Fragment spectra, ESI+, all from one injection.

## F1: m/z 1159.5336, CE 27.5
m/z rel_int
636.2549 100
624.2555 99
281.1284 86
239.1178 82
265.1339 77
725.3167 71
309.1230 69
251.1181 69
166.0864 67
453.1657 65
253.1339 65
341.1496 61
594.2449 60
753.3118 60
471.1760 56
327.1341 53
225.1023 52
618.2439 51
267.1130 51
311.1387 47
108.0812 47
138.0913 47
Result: Small ions: 138.0913 C8H12NO+, 108.0812 C7H10N+. No formula scored well. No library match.

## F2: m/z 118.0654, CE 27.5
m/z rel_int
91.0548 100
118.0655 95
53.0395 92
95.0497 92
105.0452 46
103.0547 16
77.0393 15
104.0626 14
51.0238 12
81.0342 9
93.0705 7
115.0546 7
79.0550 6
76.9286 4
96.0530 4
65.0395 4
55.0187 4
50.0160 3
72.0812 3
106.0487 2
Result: Tentative composition C8H8N+. (p = 0.64).
Annotated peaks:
- 51.0238 = C4H3+ (C4H5N lost)
- 53.0395 = C4H5+ (C4H3N lost)
- 77.0393 = C6H5+ (C2H3N lost)
- 79.0550 = C6H7+ (C2HN lost)
- 91.0548 = C7H7+ (HCN lost)
- 118.0655 = C8H8N+ precursor

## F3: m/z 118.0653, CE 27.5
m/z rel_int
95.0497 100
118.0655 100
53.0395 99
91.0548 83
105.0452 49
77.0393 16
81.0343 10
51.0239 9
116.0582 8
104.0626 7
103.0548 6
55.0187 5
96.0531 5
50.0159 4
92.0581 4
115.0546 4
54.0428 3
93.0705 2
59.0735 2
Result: Tentative composition C8H8N+. (p = 0.64).
Annotated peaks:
- 51.0239 = C4H3+ (C4H5N lost)
- 53.0395 = C4H5+ (C4H3N lost)
- 77.0393 = C6H5+ (C2H3N lost)
- 91.0548 = C7H7+ (HCN lost)

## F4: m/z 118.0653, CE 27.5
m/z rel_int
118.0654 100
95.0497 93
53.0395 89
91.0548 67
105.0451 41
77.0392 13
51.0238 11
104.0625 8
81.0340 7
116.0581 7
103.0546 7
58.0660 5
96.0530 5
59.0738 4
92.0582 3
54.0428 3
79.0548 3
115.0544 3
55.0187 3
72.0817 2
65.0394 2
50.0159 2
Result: Tentative composition C8H8N+. (p = 0.64).
Annotated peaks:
- 51.0238 = C4H3+ (C4H5N lost)
- 53.0395 = C4H5+ (C4H3N lost)
- 77.0392 = C6H5+ (C2H3N lost)
- 91.0548 = C7H7+ (HCN lost)

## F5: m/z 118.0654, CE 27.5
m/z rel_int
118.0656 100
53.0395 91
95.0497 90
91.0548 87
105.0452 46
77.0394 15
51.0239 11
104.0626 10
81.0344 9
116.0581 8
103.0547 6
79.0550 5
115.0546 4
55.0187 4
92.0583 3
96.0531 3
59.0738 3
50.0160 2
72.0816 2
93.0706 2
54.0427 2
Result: Tentative composition C8H8N+. (p = 0.64).
Annotated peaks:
- 51.0239 = C4H3+ (C4H5N lost)
- 53.0395 = C4H5+ (C4H3N lost)
- 77.0394 = C6H5+ (C2H3N lost)
- 79.0550 = C6H7+ (C2HN lost)
- 91.0548 = C7H7+ (HCN lost)

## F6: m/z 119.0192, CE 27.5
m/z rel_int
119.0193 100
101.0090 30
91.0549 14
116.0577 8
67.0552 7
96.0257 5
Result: Mass differences fit H2O to 101.0090. No formula scored well. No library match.

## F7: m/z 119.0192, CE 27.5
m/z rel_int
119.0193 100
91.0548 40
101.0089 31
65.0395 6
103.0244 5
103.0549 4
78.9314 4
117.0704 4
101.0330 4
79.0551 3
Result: Mass differences fit H2O to 101.0089. No formula scored well. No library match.

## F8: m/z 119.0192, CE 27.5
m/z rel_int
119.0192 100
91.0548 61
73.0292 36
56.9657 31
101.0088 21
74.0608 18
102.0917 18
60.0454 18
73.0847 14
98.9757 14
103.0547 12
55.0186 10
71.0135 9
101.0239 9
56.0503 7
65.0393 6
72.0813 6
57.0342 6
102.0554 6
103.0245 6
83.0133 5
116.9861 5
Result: Mass differences fit H2O to 101.0088. No formula scored well. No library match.
